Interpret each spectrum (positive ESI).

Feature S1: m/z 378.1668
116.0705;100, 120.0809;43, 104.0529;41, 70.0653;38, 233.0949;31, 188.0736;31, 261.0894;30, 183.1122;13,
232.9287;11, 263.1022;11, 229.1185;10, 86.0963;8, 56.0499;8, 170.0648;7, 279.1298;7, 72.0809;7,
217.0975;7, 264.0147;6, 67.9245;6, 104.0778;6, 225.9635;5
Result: Likely formula C18H23N3O6 ([M+H]+, ion C18H24N3O6+). This scan alone may not settle the call. Elutes at 109 s.
Possible structures for C18H23N3O6 [M+H]+ (probability): Asp-Phe-Pro, NC(CC(=O)O)C(=O)NC(Cc1ccccc1)C(=O)N1CCCC1C(=O)O 0.25; Phe-Asp-Pro, NC(Cc1ccccc1)C(=O)NC(CC(=O)O)C(=O)N1CCCC1C(=O)O 0.09; something else 0.66

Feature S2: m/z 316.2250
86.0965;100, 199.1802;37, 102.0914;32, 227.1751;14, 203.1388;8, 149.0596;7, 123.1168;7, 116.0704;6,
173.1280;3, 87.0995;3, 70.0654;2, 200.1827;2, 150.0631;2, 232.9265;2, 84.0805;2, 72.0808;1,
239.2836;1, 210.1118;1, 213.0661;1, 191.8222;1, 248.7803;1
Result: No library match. No formula scored well. By mass alone: 123.1168 C9H15+, 116.0704 C5H10NO2+, 102.0914 C5H12NO+, 86.0965 C5H12N+. Elutes at 117 s.

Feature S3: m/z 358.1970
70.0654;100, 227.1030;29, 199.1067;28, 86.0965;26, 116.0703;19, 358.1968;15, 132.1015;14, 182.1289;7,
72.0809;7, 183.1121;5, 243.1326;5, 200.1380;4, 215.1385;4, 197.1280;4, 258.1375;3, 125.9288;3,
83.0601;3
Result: Tentatively Ile-Glu-Pro, CCC(C)C(N)C(=O)NC(CCC(=O)O)C(=O)N1CCCC1C(=O)O or a related isomer (C16H27N3O6, [M+H]+). Likely class: Carboxylic acids and derivatives. Elutes at 106 s.
Possible structures for C16H27N3O6 [M+H]+ (probability): Glu-Leu-Pro, CC(C)CC(NC(=O)C(N)CCC(=O)O)C(=O)N1CCCC1C(=O)O 0.09; Ile-Glu-Pro, CCC(C)C(N)C(=O)NC(CCC(=O)O)C(=O)N1CCCC1C(=O)O 0.05; Leu-Glu-Pro, CC(C)CC(N)C(=O)NC(CCC(=O)O)C(=O)N1CCCC1C(=O)O 0.04; Glu-Ile-Pro, CCC(C)C(NC(=O)C(N)CCC(=O)O)C(=O)N1CCCC1C(=O)O 0.03; something else 0.79

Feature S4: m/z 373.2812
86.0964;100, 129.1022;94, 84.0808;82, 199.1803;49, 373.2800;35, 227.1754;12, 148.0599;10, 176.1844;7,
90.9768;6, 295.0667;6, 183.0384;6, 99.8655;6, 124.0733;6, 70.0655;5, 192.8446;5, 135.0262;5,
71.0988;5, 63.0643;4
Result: Peaks explained: 129.1022 C6H13N2O+, 86.0964 C5H12N+, 84.0808 C5H10N+. Likely formula C18H36N4O4 ([M+H]+, ion C18H37N4O4+). Likely class: Polypeptides. Elutes at 108 s.
Possible structures for C18H36N4O4 [M+H]+ (probability): Lys-Leu-Leu, CC(C)CC(NC(=O)C(CC(C)C)NC(=O)C(N)CCCCN)C(=O)O 0.08; Lys-Leu-Ile, CCC(C)C(NC(=O)C(CC(C)C)NC(=O)C(N)CCCCN)C(=O)O 0.04; Lys-Ile-Leu, CCC(C)C(NC(=O)C(N)CCCCN)C(=O)NC(CC(C)C)C(=O)O 0.04; Lys-Ile-Ile, CCC(C)C(NC(=O)C(NC(=O)C(N)CCCCN)C(C)CC)C(=O)O 0.04; something else 0.80

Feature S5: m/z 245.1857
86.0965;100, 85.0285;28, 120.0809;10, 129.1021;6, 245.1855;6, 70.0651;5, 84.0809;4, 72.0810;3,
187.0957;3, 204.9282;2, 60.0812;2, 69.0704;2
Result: Main product ions: 120.0809 C8H10N+, 86.0965 C5H12N+, 85.0285 C4H5O2+. Tentatively Leucylleucine, CC(C)CC(N)C(=O)NC(CC(C)C)C(=O)O or a related isomer (C12H24N2O3, [M+H]+). Likely class: Carboxylic acids and derivatives. Elutes at 98 s.
Possible structures for C12H24N2O3 [M+H]+ (probability): Leucylleucine, CC(C)CC(N)C(=O)NC(CC(C)C)C(=O)O 0.54; H-Leu-Ile-OH, CCC(C)C(NC(=O)C(N)CC(C)C)C(=O)O 0.05; H-Ile-Leu-OH, CCC(C)C(N)C(=O)NC(CC(C)C)C(=O)O 0.04; Isoleucylisoleucine, CCC(C)C(N)C(=O)NC(C(=O)O)C(C)CC 0.03; something else 0.34

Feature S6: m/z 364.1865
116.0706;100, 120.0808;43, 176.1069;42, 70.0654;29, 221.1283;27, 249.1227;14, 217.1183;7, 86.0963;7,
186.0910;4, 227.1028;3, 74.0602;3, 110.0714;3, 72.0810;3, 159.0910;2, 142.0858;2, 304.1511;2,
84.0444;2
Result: Fragment formulas: 120.0808 C8H10N+, 116.0706 C5H10NO2+. [M+H]+ of C18H25N3O5; probably Phe-Thr-Pro, CC(O)C(NC(=O)C(N)Cc1ccccc1)C(=O)N1CCCC1C(=O)O or a near isomer. Likely class: Carboxylic acids and derivatives. Elutes at 120 s.
Possible structures for C18H25N3O5 [M+H]+ (probability): Phe-Thr-Pro, CC(O)C(NC(=O)C(N)Cc1ccccc1)C(=O)N1CCCC1C(=O)O 0.74; something else 0.26

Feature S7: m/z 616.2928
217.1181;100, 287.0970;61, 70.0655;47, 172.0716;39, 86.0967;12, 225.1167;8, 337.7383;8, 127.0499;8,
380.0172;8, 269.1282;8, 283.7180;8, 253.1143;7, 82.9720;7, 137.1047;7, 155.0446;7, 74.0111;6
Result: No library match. No formula scored well. By mass alone: 172.0716 C6H10N3O3+, 155.0446 C6H7N2O3+, 127.0499 C5H7N2O2+, 86.0967 C5H12N+, 70.0655 C4H8N+. Elutes at 124 s.

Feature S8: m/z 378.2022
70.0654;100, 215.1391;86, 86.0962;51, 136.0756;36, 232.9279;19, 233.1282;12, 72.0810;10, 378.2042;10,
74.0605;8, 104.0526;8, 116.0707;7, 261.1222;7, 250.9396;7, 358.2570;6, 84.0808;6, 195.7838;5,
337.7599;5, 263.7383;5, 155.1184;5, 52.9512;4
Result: Fragments: 215.1391 C10H19N2O3+, 136.0756 C8H10NO+, 86.0962 C5H12N+, 70.0654 C4H8N+. Tentatively Tyr-Pro-Val, CC(C)C(NC(=O)C1CCCN1C(=O)C(N)Cc1ccc(O)cc1)C(=O)O or a related isomer (C19H27N3O5, [M+H]+). Likely class: Carboxylic acids and derivatives. Elutes at 128 s.
Possible structures for C19H27N3O5 [M+H]+ (probability): Tyr-Pro-Val, CC(C)C(NC(=O)C1CCCN1C(=O)C(N)Cc1ccc(O)cc1)C(=O)O 0.67; something else 0.33

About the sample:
Sample origin: Mus musculus
MS platform: Q Exactive
Preparation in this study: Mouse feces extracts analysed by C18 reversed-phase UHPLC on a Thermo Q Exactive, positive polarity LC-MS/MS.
This injection: material: feces; genotype: Fpr1 knockout; medium: high-fat diet
Title: SEED - Fpr1
Accession: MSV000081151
